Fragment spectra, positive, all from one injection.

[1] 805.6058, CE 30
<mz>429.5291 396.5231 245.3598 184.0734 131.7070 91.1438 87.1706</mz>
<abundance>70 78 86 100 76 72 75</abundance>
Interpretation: Best ion formula, uncertain: C43H86N2O9P+. A better scan would help confirm this. Some main peaks are unassigned, so the spectrum may be mixed. RT = 807 s

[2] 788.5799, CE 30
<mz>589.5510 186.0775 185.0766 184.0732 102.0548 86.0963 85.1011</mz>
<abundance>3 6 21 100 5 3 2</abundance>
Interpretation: Best ion formula, uncertain: C43H83NO9P+. The spectrum may be mixed. RT = 807 s.
Assigned peaks: 184.0732 C5H15NO4P+; 102.0548 C4H8NO2+

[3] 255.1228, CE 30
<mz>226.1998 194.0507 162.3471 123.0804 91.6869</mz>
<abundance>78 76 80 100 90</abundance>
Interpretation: Best ion formula, uncertain: C13H19O5+. A better scan would help confirm this. Some main peaks are unassigned, so the spectrum may be mixed. The spectrum may be mixed. RT = 807 s

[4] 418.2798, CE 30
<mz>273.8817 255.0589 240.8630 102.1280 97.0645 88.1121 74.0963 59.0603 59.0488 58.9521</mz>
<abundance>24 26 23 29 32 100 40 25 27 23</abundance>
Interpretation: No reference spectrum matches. Ranked ion formulas (unconfirmed): C21H40NO7+ (score 0.59, explains 48%). Assuming C21H40NO7+: fragments: 102.1280 C6H16N+, 97.0645 C6H9O+, 88.1121 C5H14N+, 74.0963 C4H12N+, 59.0488 C3H7O+. The spectrum may be mixed. RT = 808 s

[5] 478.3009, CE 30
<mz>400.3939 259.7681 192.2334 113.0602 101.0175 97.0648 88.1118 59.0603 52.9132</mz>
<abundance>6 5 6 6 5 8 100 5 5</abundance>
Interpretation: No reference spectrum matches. Ranked ion formulas (unconfirmed): C23H44NO9+ (score 0.45, explains 44%). Small ions: 97.0648 C6H9O+, 88.1118 C5H14N+, 59.0603 C2H7N2+. The spectrum may be mixed. RT = 808 s

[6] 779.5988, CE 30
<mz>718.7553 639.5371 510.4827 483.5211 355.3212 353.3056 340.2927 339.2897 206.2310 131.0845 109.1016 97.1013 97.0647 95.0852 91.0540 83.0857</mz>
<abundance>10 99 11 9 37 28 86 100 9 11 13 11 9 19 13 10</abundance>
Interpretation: Best ion formula, uncertain: C42H85NO9P+. The selected precursor is its M+1 isotope peak. RT = 808 s

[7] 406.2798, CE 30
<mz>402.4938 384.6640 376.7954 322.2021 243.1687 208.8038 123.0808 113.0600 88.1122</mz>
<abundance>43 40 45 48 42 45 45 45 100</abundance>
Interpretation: Best ion formula, uncertain: C20H40NO7+. A better scan would help confirm this. The spectrum may be mixed. RT = 808 s

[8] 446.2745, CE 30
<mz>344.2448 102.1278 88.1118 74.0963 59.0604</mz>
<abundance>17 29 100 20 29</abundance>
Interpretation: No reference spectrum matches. No formula scored well. Small ions: 102.1278 C6H16N+, 88.1118 C5H14N+, 74.0963 C4H12N+, 59.0604 C2H7N2+. The spectrum may be mixed. RT = 808 s

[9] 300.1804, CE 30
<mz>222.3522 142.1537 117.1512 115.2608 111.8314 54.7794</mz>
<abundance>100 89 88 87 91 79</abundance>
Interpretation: Best ion formula, uncertain: C15H26NO5+. A better scan would help confirm this. Some main peaks are unassigned, so the spectrum may be mixed. RT = 808 s

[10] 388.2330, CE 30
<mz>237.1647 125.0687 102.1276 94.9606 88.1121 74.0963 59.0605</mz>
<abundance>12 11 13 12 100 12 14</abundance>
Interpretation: Best ion formula, uncertain: C19H34NO7+. Another ion of the same compound would help confirm this. Confidence 0.84. The spectrum may be mixed. RT = 808 s.
Assigned peaks: 102.1276 C6H16N+; 88.1121 C5H14N+; 74.0963 C4H12N+

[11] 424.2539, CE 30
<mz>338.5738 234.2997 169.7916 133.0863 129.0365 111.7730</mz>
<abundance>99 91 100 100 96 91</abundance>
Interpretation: Best ion formula, uncertain: C19H38NO9+. Another ion of the same compound would help confirm this. Some main peaks are unassigned, so the spectrum may be mixed. RT = 808 s

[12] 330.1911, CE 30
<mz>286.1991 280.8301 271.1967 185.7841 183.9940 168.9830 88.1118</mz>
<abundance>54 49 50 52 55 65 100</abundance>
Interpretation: Best ion formula, uncertain: C16H28NO6+. A better scan would help confirm this. Some main peaks are unassigned, so the spectrum may be mixed. The spectrum may be mixed. RT = 808 s

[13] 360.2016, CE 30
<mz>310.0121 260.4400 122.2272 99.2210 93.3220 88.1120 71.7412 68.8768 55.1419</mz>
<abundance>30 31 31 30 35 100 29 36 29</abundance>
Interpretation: Best ion formula, uncertain: C17H30NO7+. Another ion of the same compound would help confirm this. Some main peaks are unassigned, so the spectrum may be mixed. The spectrum may be mixed. RT = 808 s

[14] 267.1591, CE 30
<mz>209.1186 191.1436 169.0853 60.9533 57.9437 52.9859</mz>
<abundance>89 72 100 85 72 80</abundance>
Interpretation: Best ion formula, uncertain: C15H23O4+. The spectrum may be mixed. RT = 808 s

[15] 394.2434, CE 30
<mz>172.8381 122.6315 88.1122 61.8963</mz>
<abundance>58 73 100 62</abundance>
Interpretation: Best ion formula, uncertain: C18H36NO8+. Another ion of the same compound would help confirm this. Some main peaks are unassigned, so the spectrum may be mixed. The spectrum may be mixed. RT = 808 s

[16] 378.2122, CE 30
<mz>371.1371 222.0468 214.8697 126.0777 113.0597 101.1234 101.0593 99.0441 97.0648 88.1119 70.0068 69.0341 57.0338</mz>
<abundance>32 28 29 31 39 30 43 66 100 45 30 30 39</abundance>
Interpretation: The ion is C17H32NO8+. A better scan would help confirm this. Confidence 0.96. RT = 809 s.
Assigned peaks: 113.0597 C6H9O2+; 101.0593 C5H9O2+; 99.0441 C5H7O2+; 97.0648 C6H9O+; 69.0341 C4H5O+; 57.0338 C3H5O+

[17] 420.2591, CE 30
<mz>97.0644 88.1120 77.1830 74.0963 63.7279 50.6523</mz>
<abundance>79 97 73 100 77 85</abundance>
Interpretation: Best ion formula, uncertain: C20H38NO8+. Confidence 0.64. RT = 809 s.
Assigned peaks: 97.0644 C6H9O+; 88.1120 C5H14N+; 74.0963 C4H12N+

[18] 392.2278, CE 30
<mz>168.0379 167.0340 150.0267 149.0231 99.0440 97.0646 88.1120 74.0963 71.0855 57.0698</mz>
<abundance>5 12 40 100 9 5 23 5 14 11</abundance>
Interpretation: Best ion formula, uncertain: C18H34NO8+. Another ion of the same compound would help confirm this. Confidence 0.70. The spectrum may be mixed. RT = 809 s.
Assigned peaks: 167.0340 C8H7O4+; 149.0231 C8H5O3+; 99.0440 C5H7O2+; 97.0646 C6H9O+; 88.1120 C5H14N+; 74.0963 C4H12N+; 71.0855 C5H11+; 57.0698 C4H9+

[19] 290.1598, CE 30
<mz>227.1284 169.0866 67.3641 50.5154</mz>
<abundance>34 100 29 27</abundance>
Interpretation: Ion C13H24NO6+, likely [M+NH4]+ of C13H20O6; structure open. A better scan would help confirm this. Confidence 0.79. The spectrum may be mixed. RT = 809 s.
Assigned peaks: 169.0866 C9H13O3+

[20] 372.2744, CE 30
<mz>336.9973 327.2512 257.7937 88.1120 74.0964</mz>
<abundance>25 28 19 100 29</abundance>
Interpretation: Best ion formula, uncertain: C20H38NO5+. Confidence 0.89. The spectrum may be mixed. RT = 810 s.
Assigned peaks: 88.1120 C5H14N+; 74.0964 C4H12N+

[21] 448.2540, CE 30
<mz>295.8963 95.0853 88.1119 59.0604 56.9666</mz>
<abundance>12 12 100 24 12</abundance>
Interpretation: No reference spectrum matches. No formula scored well. Small ions: 95.0853 C7H11+, 88.1119 C5H14N+, 59.0604 C2H7N2+. The spectrum may be mixed. RT = 810 s

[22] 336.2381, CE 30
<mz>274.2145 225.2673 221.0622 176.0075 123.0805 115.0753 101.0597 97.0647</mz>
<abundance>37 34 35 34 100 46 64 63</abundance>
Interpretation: Best ion formula, uncertain: C16H34NO6+. Confidence 0.78. The spectrum may be mixed. RT = 810 s.
Assigned peaks: 123.0805 C8H11O+; 115.0753 C6H11O2+; 101.0597 C5H9O2+; 97.0647 C6H9O+

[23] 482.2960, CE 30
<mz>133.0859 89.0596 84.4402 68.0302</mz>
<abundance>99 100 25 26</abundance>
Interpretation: The ion is C22H44NO10+. A better scan would help confirm this. Confidence 0.95. The spectrum may be mixed. RT = 810 s.
Assigned peaks: 133.0859 C6H13O3+; 89.0596 C4H9O2+

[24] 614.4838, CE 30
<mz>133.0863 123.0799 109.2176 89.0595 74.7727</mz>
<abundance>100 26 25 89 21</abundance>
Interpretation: Ion C31H68NO10+, likely [M+NH4]+ of C31H64O10; structure open. Confidence 0.72. RT = 810 s.
Assigned peaks: 133.0863 C6H13O3+; 123.0799 C8H11O+; 89.0595 C4H9O2+
Possible structures for C31H64O10 [M+NH4]+ (probability): 18% CCCCCCCCCCCCCOCCOCCOCCOCCOCCOCCOCCOCCOCCO; 82% none of these

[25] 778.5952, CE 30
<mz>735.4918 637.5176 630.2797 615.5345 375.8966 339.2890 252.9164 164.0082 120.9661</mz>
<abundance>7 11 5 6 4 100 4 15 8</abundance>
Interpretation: Best ion formula, uncertain: C42H85NO9P+. RT = 810 s.
Assigned peaks: 615.5345 C40H71O4+; 339.2890 C21H39O3+

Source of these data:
Sample origin: Caenorhabditis elegans
Instrument: Thermo Orbitrap ID-X Tribrid
Sample: material: whole worms (day 1 adults); method: positive mode lipidomics, C18; time: day 1 adult; medium: NGM plates with OP50, 51 mM NaCl; genotype: osm-8(dr170) mutant; chromatography: Reversed phase; Thermo Accucore Vanquish C18+ UHPLC (100 x 2.1mm, 1.5um)
Study: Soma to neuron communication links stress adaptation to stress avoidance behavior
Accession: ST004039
